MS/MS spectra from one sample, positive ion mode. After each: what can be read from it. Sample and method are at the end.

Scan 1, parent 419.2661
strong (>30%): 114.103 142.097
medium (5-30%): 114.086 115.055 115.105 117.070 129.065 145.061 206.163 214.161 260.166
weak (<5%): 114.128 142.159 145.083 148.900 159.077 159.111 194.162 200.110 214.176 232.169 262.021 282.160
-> Fragment formulas: 260.166 C16H22NO2+, 145.061 C5H9N2O3+, 142.097 C6H12N3O+, 117.070 C9H9+, 115.055 C9H7+, 114.103 C5H12N3+. Best ion formula, uncertain: C22H35N4O4+. It comes off at 163 s.

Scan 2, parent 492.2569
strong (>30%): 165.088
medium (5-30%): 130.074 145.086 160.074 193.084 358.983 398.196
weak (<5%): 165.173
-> Candidate ion formulas, none certain: C24H39NNaO8+ (87% of fragment height). It comes off at 160 s.

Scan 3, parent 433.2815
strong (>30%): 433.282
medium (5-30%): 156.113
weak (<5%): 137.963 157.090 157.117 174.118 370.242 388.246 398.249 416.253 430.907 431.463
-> Best ion formula, uncertain: C23H37N4O4+. A better scan would help confirm this. It comes off at 171 s.

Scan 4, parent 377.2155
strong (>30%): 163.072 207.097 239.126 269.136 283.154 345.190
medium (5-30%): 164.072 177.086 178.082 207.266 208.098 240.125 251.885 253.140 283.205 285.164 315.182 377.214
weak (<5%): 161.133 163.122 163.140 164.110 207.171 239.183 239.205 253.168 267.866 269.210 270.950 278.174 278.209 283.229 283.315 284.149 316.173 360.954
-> Fragments: 345.190 C13H25N6O5+, 253.140 C9H21N2O6+, 178.082 C5H12N3O4+, 177.086 C6H13N2O4+. Likely COCN(CO)c1nc(N(COC)COC)nc(N(COC)COC)n1 (C14H28N6O6, [M+H]+). It comes off at 149 s.
Possible structures for C14H28N6O6 [M+H]+ (probability): COCN(CO)c1nc(N(COC)COC)nc(N(COC)COC)n1 0.76 | COCN(COC)c1nc(N(COC)COC)nc(N(COC)OC)n1 0.05 | something else 0.19

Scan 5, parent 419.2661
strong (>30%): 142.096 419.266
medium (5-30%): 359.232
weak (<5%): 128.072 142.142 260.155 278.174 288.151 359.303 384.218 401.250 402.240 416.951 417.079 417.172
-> Fragments: 359.232 C21H31N2O3+, 278.174 C16H24NO3+, 142.096 C6H12N3O+. Likely formula C22H34N4O4 ([M+H]+, ion C22H35N4O4+). It comes off at 164 s.

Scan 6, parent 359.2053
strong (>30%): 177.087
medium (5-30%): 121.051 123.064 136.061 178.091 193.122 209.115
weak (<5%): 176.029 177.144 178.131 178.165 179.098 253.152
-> Ion formula C14H27N6O5+; adduct and structure open. A better scan would help confirm this. It comes off at 166 s.
Possible structures for C14H28N6O6 [M+H-H2O]+ (probability): COCN(CO)c1nc(N(COC)COC)nc(N(COC)COC)n1 0.30 | something else 0.70

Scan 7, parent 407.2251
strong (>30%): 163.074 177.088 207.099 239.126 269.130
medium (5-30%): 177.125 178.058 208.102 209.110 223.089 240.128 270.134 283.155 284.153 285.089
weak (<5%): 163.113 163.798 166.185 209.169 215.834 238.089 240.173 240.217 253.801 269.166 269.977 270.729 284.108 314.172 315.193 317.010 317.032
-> Assigned ions: 207.099 C8H11N6O+, 163.074 C10H11O2+. Likely formula C15H30N6O7 ([M+H]+, ion C15H31N6O7+). It comes off at 155 s.
Possible structures for C15H30N6O7 [M+H]+ (probability): COCOCN(COC)c1nc(N(CO)COC)nc(N(COC)COC)n1 0.49 | something else 0.51

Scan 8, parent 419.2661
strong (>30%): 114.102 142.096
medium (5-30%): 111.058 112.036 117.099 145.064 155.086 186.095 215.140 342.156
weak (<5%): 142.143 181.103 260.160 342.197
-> Ion formula C22H35N4O4+; adduct and structure open. A better scan would help confirm this. It comes off at 164 s.

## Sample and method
Organism or sample type: Salinispora pacifica
Mass spectrometer: 6520 Quadrupole Time-of-Flight LC/MS
Preparation in this study: Cultures grown in A1 medium, extracted with ethyl acetate at day 7 and 12; LC-MS on an Agilent 6520 Q-TOF, positive ionization.
This injection: time: day 12; setting: isolation site: Hawaii; extract: ethyl acetate; medium: A1 medium; strain: CNT_855
Study: Salinispora chemotyping project
